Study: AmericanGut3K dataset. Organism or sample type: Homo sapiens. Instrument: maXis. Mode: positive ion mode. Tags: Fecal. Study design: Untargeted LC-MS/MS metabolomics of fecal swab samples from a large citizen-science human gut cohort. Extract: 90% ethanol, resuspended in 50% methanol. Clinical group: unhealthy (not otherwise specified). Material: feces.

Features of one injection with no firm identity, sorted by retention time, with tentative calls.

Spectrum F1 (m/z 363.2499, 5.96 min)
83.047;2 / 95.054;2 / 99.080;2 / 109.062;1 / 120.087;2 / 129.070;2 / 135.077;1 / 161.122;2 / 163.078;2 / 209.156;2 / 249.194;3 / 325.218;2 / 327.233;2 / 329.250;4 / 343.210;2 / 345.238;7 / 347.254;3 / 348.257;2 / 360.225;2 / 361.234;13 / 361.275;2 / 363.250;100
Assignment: Tentative composition C22H35O4+. The call may need more than this one scan.

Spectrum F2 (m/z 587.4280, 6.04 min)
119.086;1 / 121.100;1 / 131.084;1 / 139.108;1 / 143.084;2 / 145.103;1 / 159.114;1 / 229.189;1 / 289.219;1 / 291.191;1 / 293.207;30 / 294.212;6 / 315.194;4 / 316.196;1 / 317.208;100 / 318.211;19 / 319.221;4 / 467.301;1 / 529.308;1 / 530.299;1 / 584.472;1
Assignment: Tentative composition C34H60NaO6+.
Peak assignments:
319.221 C18H32NaO3+
293.207 C16H30NaO3+

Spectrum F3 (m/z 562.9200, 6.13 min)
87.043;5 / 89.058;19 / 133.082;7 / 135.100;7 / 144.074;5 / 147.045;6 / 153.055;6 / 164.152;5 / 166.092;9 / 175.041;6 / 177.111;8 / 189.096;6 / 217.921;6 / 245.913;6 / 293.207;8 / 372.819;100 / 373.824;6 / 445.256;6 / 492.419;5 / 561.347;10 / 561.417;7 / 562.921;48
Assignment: By mass alone: 135.100 C6H15O3+, 89.058 C4H9O2+. No formula scored well. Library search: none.

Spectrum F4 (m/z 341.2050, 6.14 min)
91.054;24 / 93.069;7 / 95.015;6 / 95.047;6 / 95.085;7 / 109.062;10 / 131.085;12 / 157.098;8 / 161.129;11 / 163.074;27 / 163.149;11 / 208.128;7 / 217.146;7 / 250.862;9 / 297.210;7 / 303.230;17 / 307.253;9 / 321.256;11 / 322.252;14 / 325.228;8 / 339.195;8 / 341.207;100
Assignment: By mass alone: 163.149 C12H19+. No formula scored well. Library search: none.

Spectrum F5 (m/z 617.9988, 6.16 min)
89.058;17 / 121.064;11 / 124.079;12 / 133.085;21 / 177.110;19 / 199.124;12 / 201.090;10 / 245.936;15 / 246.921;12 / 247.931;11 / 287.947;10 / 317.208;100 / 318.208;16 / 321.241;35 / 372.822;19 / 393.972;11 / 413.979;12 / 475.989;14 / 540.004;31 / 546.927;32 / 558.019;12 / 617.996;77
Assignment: Likely inorganic or metal-containing ion. A better scan would help confirm this.

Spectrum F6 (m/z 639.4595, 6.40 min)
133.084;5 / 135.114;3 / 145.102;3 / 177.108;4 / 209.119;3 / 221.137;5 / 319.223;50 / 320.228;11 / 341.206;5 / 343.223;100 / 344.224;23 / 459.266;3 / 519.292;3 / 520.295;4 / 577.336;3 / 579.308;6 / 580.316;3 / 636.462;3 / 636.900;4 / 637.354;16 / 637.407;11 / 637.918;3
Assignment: Tentative composition C33H67O11+. A better scan would help confirm this.
Peak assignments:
343.223 C22H31O3+
319.223 C20H31O3+
221.137 C10H21O5+

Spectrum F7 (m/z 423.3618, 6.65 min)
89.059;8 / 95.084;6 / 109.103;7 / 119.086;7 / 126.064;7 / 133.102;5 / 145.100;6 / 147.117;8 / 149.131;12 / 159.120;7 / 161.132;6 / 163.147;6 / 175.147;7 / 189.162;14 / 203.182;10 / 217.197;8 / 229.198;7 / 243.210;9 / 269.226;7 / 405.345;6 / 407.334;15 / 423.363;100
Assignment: Tentative composition C30H47O+.
Peak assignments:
423.363 C30H47O+ precursor
407.334 C29H43O+ (loss of CH4)
269.226 C20H29+
243.210 C18H27+
217.197 C16H25+
189.162 C14H21+
175.147 C13H19+
163.147 C12H19+
161.132 C12H17+
149.131 C11H17+
147.117 C11H15+
145.100 C11H13+
133.102 C10H13+
119.086 C9H11+
95.084 C7H11+

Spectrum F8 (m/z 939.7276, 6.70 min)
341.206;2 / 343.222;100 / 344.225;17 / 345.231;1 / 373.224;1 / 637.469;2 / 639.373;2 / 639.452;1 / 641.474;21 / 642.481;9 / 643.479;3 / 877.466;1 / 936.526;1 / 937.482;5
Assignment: Tentative composition C60H100NaO6+. Another ion of the same compound would help confirm this.
Peak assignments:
343.222 C20H32NaO3+

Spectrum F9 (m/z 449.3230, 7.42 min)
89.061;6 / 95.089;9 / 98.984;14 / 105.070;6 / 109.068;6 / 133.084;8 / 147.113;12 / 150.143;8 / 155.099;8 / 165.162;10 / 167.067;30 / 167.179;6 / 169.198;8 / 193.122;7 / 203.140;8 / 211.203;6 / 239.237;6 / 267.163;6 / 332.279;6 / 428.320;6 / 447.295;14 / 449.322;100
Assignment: By mass alone: 167.179 C12H23+, 89.061 C4H9O2+. No formula scored well. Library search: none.

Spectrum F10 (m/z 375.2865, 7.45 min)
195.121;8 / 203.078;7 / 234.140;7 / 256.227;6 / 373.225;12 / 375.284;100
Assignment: Ion formula C22H40NaO3+; adduct and structure open. Another ion of the same compound would help confirm this.

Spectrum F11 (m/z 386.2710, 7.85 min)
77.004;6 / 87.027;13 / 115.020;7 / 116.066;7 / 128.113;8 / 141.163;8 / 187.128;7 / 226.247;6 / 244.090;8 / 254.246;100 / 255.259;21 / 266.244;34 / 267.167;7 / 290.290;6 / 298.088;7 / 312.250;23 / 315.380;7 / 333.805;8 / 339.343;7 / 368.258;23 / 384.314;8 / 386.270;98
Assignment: Neutral losses: H2O to 368.258. Tentative formulas, best first: C21H40NO3S+ (59% of fragment height). If right, neutral C21H39NO3S, [M+H]+. Assuming C21H40NO3S+: fragment formulas: 368.258 C21H38NO2S+, 312.250 C18H34NO3+, 266.244 C17H32NO+, 254.246 C16H32NO+, 141.163 C10H21+, 115.020 C5H7OS+, 87.027 C4H7S+, 77.004 C2H5OS+. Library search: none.

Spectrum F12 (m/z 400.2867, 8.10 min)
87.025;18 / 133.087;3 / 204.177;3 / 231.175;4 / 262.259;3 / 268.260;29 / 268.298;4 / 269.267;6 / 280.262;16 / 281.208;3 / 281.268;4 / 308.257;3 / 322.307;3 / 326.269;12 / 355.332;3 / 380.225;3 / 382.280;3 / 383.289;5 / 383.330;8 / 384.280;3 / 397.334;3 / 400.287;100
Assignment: Neutral losses: H2O to 382.280. Tentative formulas, best first: C22H42NO3S+ (71% of fragment height). If right, neutral C22H41NO3S, [M+H]+. Assuming C22H42NO3S+: assigned ions: 382.280 C22H40NO2S+, 326.269 C19H36NO3+, 322.307 C21H40NO+, 308.257 C19H34NO2+, 281.208 C17H29O3+, 280.262 C18H34NO+, 268.298 C18H38N+, 268.260 C17H34NO+, 231.175 C13H27OS+, 204.177 C11H26NS+, 87.025 C4H7S+. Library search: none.

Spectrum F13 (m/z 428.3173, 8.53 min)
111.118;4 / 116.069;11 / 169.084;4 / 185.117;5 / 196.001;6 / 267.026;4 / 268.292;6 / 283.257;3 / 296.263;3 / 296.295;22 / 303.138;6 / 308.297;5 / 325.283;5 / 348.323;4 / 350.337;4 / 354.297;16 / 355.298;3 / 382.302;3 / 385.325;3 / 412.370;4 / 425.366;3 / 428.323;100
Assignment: Tentative formulas, best first: C24H46NO3S+ (62% of fragment height); C27H42NO3+ (56% of fragment height). If right, neutral C24H45NO3S, [M+H]+. Assuming C24H46NO3S+: main product ions: 354.297 C21H40NO3+, 350.337 C23H44NO+, 348.323 C23H42NO+, 308.297 C20H38NO+, 296.295 C19H38NO+, 185.117 C10H17O3+, 169.084 C9H13O3+, 116.069 C5H10NO2+, 111.118 C8H15+. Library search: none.
